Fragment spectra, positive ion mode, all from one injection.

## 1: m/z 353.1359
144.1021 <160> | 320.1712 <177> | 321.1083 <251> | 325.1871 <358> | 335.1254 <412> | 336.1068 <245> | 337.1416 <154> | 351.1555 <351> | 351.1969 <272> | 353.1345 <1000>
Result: Ion formula probably C16H21N2O7+. A better scan would help confirm this. Eluted at 3.1 min.
Peak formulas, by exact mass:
353.1345 C16H21N2O7+ (precursor)
336.1068 C16H18NO7+ loss of NH3
335.1254 C16H19N2O6+ loss of H2O
321.1083 C15H17N2O6+ loss of CH4O
144.1021 C7H14NO2+

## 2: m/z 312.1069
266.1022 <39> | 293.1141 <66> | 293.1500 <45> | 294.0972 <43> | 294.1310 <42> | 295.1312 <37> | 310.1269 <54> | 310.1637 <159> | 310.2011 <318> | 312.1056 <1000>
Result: Composition C12H19NNaO7+; not identified further. Another ion of the same compound would help confirm this. Eluted at 3.1 min.

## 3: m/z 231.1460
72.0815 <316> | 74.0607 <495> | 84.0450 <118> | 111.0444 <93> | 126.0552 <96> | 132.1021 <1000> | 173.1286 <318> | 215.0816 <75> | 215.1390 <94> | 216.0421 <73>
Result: By mass alone: 84.0450 C4H6NO+, 74.0607 C3H8NO+, 72.0815 C4H10N+. Tentative formulas, best first: C9H19N4O3+ (71% of fragment height). Eluted at 3.1 min.

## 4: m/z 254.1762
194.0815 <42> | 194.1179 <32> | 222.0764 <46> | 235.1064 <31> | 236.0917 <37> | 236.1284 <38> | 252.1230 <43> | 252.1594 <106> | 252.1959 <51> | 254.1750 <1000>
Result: Ion C14H24NO3+, likely [M+H]+ of C14H23NO3; structure open. Eluted at 3.1 min.

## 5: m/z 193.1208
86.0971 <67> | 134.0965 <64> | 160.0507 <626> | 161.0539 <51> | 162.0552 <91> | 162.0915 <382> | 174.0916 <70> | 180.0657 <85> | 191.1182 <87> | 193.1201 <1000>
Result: By mass alone: 134.0965 C9H12N+, 86.0971 C5H12N+. Eluted at 3.1 min.

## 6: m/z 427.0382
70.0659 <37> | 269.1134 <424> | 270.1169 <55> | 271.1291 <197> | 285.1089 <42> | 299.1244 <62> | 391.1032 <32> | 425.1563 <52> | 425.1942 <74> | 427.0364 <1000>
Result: By mass alone: 70.0659 C4H8N+. Eluted at 3.1 min.

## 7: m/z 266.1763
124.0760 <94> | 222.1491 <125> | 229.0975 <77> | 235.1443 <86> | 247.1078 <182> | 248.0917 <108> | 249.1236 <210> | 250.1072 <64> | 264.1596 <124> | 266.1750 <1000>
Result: Ion formula probably C15H24NO3+. A better scan would help confirm this. Eluted at 3.1 min.

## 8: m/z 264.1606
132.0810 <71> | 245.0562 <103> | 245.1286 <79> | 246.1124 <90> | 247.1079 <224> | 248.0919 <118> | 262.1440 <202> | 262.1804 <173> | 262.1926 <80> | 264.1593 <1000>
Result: Ion C15H22NO3+, likely [M+H]+ of C15H21NO3; structure open. Eluted at 3.1 min.

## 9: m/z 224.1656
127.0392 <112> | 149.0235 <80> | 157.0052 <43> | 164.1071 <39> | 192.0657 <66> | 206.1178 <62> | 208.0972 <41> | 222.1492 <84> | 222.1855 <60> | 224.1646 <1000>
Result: Ion C13H22NO2+, likely [M+H]+ of C13H21NO2; structure open. Eluted at 3.1 min.

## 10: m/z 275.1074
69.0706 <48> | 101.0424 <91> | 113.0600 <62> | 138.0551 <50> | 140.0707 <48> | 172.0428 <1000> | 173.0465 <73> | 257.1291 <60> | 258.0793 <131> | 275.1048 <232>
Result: Ion formula probably C11H19N2O4S+. Eluted at 3.1 min.
Peak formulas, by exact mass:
275.1048 C11H19N2O4S+ (precursor)
258.0793 C11H16NO4S+ loss of NH3
172.0428 C7H10NO2S+
140.0707 C7H10NO2+
138.0551 C7H8NO2+
113.0600 C6H9O2+
101.0424 C5H9S+
69.0706 C5H9+

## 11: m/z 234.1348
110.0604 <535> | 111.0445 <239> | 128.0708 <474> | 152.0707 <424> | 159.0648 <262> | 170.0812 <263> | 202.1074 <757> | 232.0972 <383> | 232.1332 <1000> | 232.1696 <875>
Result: Ion formula probably C10H20NO5+. Eluted at 3.1 min.
Peak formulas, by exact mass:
202.1074 C9H16NO4+ loss of CH4O
170.0812 C8H12NO3+ loss of C2H8O2
159.0648 C7H11O4+ loss of C3H9NO
152.0707 C8H10NO2+ loss of C2H10O3
128.0708 C6H10NO2+
111.0445 C6H7O2+
110.0604 C6H8NO+

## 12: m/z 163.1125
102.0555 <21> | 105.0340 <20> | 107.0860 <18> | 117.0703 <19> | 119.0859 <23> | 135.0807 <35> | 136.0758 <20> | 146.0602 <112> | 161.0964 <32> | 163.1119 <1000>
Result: Composition C11H15O+; not identified further. Eluted at 3.1 min.

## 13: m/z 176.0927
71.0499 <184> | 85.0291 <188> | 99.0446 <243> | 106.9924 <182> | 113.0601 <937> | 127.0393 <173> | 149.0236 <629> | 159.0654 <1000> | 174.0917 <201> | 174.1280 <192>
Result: Neutral losses: NH3 to 159.0654, C3H9NO2 to 85.0291. By mass alone: 113.0601 C6H9O2+, 99.0446 C5H7O2+, 85.0291 C4H5O2+, 71.0499 C4H7O+. Eluted at 3.1 min.

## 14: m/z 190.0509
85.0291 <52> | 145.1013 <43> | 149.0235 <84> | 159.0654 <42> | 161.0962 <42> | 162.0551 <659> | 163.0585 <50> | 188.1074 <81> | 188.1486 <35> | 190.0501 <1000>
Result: Ion C10H8NO3+, likely [M+H]+ of C10H7NO3; structure open. Eluted at 3.1 min.
Structure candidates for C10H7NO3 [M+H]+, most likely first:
9% Kynurenic acid, O=C(O)c1cc(=O)c2ccccc2[nH]1
7% 8-hydroxy-2-quinolinecarboxylic acid, O=C(O)c1ccc2cccc(O)c2n1
5% (8-hydroxyquinolin-2-yl) formate, O=COc1ccc2cccc(O)c2n1
79% none of these
Peak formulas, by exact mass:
190.0501 C10H8NO3+ (precursor)
162.0551 C9H8NO2+ loss of CO
149.0235 C8H5O3+ loss of C2H3N
85.0291 C4H5O2+

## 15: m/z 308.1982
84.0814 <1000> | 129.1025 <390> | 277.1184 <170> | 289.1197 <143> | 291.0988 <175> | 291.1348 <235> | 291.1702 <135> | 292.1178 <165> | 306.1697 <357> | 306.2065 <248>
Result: [M+H]+ of C16H25N3O3; a weak lead is COC(=O)C(Cc1ccccc1)NC(=O)C(N)CCCCN or something close to it. Eluted at 3.2 min.
Structure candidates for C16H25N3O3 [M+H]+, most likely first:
37% COC(=O)C(Cc1ccccc1)NC(=O)C(N)CCCCN
63% none of these
Peak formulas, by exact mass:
291.1702 C16H23N2O3+ loss of NH3
129.1025 C6H13N2O+
84.0814 C5H10N+

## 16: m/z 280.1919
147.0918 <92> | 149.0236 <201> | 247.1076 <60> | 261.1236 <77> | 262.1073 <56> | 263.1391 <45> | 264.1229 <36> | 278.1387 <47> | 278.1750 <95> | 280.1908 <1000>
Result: Ion formula probably C16H26NO3+. The call may need more than this one scan. Eluted at 3.2 min.

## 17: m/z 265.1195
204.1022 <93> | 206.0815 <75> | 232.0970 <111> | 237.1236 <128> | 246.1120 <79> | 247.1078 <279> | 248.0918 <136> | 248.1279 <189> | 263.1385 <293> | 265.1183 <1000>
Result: Ion C13H17N2O4+, likely [M+H]+ of C13H16N2O4; structure open. Eluted at 3.2 min.
Structure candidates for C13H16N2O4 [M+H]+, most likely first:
29% COc1ccc(C2=NNC(=O)CC2CO)cc1OC
71% none of these
Peak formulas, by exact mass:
265.1183 C13H17N2O4+ (precursor)
248.0918 C13H14NO4+ loss of NH3
247.1078 C13H15N2O3+ loss of H2O
237.1236 C12H17N2O3+ loss of CO
206.0815 C11H12NO3+ loss of C2H5NO
204.1022 C12H14NO2+ loss of CH3NO2

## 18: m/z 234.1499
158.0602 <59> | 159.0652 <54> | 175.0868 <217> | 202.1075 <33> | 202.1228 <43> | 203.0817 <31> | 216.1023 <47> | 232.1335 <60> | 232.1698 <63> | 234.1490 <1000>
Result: Ion formula probably C14H20NO2+. A better scan would help confirm this. Eluted at 3.2 min.

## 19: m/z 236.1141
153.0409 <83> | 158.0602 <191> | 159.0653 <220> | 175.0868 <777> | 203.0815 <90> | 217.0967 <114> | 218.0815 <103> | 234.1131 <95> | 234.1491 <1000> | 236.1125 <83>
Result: Composition C9H18NO6+; not identified further. A better scan would help confirm this. Eluted at 3.2 min.

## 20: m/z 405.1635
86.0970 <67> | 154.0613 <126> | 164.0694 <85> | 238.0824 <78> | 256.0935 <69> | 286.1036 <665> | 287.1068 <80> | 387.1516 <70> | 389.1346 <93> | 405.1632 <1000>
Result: Neutral losses: H2O to 387.1516. Tentative formulas, best first: C15H25N4O9+ (81% of fragment height). The first would be C15H24N4O9 as [M+H]+. Under C15H25N4O9+: fragment formulas: 387.1516 C15H23N4O8+, 286.1036 C11H16N3O6+, 256.0935 C10H14N3O5+, 238.0824 C10H12N3O4+, 154.0613 C6H8N3O2+, 86.0970 C5H12N+. Eluted at 3.2 min.

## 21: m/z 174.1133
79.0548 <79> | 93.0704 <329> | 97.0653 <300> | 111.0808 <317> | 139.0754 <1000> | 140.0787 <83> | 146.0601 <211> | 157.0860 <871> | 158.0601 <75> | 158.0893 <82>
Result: Composition C8H16NO3+; not identified further. A better scan would help confirm this. Eluted at 3.2 min.
Peak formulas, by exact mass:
157.0860 C8H13O3+ loss of NH3
139.0754 C8H11O2+ loss of H2O + NH3
111.0808 C7H11O+ loss of CH5NO2
97.0653 C6H9O+ loss of C2H7NO2
93.0704 C7H9+ loss of CH7NO3
79.0548 C6H7+ loss of C2H9NO3

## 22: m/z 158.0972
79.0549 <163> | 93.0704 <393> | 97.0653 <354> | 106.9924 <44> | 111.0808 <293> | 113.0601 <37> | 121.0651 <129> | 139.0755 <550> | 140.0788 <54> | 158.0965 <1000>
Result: Ion formula probably C11H12N+. Eluted at 3.2 min.

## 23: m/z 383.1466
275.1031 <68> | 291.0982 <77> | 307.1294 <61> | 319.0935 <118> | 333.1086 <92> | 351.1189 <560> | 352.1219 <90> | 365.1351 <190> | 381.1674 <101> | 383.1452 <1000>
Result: Ion C17H23N2O8+, likely [M+H]+ of C17H22N2O8; structure open. A better scan would help confirm this. Eluted at 3.2 min.
Peak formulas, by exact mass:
383.1452 C17H23N2O8+ (precursor)
365.1351 C17H21N2O7+ loss of H2O
351.1189 C16H19N2O7+ loss of CH4O
333.1086 C16H17N2O6+ loss of CH6O2
319.0935 C15H15N2O6+ loss of C2H8O2
307.1294 C15H19N2O5+ loss of C2H4O3
291.0982 C14H15N2O5+ loss of C3H8O3
275.1031 C14H15N2O4+

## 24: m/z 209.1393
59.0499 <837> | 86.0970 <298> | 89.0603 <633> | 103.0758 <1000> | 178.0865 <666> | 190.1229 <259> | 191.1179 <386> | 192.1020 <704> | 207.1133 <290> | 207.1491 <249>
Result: By mass alone: 103.0758 C5H11O2+, 89.0603 C4H9O2+, 86.0970 C5H12N+, 59.0499 C3H7O+. Possible markers: 89.0603 (polyethylene glycol unit), 86.0970 (leucine or isoleucine immonium). Eluted at 3.2 min.

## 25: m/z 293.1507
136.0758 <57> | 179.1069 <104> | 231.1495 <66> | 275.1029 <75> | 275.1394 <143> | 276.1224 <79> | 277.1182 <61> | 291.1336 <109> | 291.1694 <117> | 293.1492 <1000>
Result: Ion C15H21N2O4+, likely [M+H]+ of C15H20N2O4; structure open. Eluted at 3.2 min.
Structure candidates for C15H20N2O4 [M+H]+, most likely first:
12% Bripiodionen, CC(C)C1OC(=C2C(=O)C(CC(N)=O)N=C2O)C=CC1C
3% Fusarochromanone, CC1(C)CC(=O)c2c(ccc(C(=O)CC(N)CO)c2N)O1
85% none of these
Peak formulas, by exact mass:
293.1492 C15H21N2O4+ (precursor)
277.1182 C14H17N2O4+ loss of CH4
276.1224 C15H18NO4+ loss of NH3
275.1394 C15H19N2O3+ loss of H2O
231.1495 C14H19N2O+ loss of CH2O3
179.1069 C11H15O2+
136.0758 C8H10NO+

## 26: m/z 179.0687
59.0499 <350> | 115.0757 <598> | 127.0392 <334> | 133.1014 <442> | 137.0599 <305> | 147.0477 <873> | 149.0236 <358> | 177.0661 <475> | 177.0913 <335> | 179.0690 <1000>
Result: By mass alone: 59.0499 C3H7O+. Eluted at 3.2 min.

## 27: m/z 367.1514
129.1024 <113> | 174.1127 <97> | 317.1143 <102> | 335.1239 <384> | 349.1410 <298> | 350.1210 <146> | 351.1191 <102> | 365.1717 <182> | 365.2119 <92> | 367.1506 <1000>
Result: Ion formula probably C17H23N2O7+. Eluted at 3.2 min.
Peak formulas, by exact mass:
367.1506 C17H23N2O7+ (precursor)
351.1191 C16H19N2O7+ loss of CH4
349.1410 C17H21N2O6+ loss of H2O
335.1239 C16H19N2O6+ loss of CH4O
317.1143 C16H17N2O5+ loss of CH6O2
174.1127 C8H16NO3+
129.1024 C6H13N2O+

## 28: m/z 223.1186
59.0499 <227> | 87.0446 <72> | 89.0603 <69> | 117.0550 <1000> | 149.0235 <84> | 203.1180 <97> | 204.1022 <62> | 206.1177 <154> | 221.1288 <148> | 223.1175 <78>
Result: Ion formula probably C9H19O6+. A better scan would help confirm this. Eluted at 3.2 min.
Peak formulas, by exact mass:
223.1175 C9H19O6+ (precursor)
117.0550 C5H9O3+
89.0603 C4H9O2+
87.0446 C4H7O2+
59.0499 C3H7O+

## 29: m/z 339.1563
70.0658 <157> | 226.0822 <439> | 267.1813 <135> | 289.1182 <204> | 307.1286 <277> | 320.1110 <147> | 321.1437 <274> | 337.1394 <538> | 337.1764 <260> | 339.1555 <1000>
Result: Neutral losses: CH4O to 307.1286. By mass alone: 70.0658 C4H8N+. Possible markers: 70.0658 (proline immonium). Eluted at 3.2 min.

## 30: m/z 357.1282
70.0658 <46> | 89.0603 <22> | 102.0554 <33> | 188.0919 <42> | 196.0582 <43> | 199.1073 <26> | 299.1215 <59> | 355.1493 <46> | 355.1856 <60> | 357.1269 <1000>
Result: Ion formula probably C13H22N2NaO8+. Eluted at 3.2 min.
Peak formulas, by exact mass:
357.1269 C13H22N2NaO8+ (precursor)
299.1215 C11H20N2NaO6+ loss of C2H2O2
199.1073 C9H15N2O3+
196.0582 C7H11NNaO4+
188.0919 C8H14NO4+
102.0554 C4H8NO2+
89.0603 C4H9O2+
70.0658 C4H8N+

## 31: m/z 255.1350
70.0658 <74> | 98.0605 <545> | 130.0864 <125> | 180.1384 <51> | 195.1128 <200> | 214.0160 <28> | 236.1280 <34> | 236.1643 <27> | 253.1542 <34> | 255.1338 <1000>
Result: Ion C12H19N2O4+, likely [M+H]+ of C12H18N2O4; structure open. Eluted at 3.3 min.
Peak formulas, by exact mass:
255.1338 C12H19N2O4+ (precursor)
195.1128 C10H15N2O2+ loss of C2H4O2
180.1384 C11H18NO+ loss of CHNO3
130.0864 C6H12NO2+
98.0605 C5H8NO+
70.0658 C4H8N+

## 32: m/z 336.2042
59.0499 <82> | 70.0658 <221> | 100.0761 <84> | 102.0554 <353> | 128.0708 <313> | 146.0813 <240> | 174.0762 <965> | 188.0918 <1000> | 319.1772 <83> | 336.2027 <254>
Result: By mass alone: 146.0813 C6H12NO3+, 102.0554 C4H8NO2+, 100.0761 C5H10NO+, 70.0658 C4H8N+, 59.0499 C3H7O+. Possible markers: 70.0658 (proline immonium). Tentative formulas, best first: C15H30NO7+ (74% of fragment height). Eluted at 3.3 min.

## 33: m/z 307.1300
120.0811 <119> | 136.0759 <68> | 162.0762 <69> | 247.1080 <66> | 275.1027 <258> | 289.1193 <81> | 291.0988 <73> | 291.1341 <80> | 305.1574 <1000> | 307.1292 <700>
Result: Ion formula probably C15H19N2O5+. A better scan would help confirm this. Eluted at 3.3 min.

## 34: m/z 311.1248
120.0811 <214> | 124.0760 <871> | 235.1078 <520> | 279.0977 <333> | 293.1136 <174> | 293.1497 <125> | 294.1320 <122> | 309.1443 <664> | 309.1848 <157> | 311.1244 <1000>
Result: Ion C14H19N2O6+, likely [M+H]+ of C14H18N2O6; structure open. Eluted at 3.3 min.
Peak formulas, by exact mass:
311.1244 C14H19N2O6+ (precursor)
293.1136 C14H17N2O5+ loss of H2O
279.0977 C13H15N2O5+ loss of CH4O
235.1078 C12H15N2O3+ loss of C2H4O3
124.0760 C7H10NO+
120.0811 C8H10N+

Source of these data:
Listed for the study as a whole: Synechococcus, environmental samples
Acquired on: Q Exactive HF-X
Preparation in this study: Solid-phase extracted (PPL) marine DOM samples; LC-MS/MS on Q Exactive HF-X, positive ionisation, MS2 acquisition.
Study design: Interlaboratory comparison of LC-MS analysis of marine dissolved organic matter and algal extracts. Runs are replicate injections of DOM samples and blanks from one lab in positive mode.
Method: positive mode, MS2, Q Exactive HF-X
Data set: DOM Interlab-LCMS 2021 - lab 18
Repository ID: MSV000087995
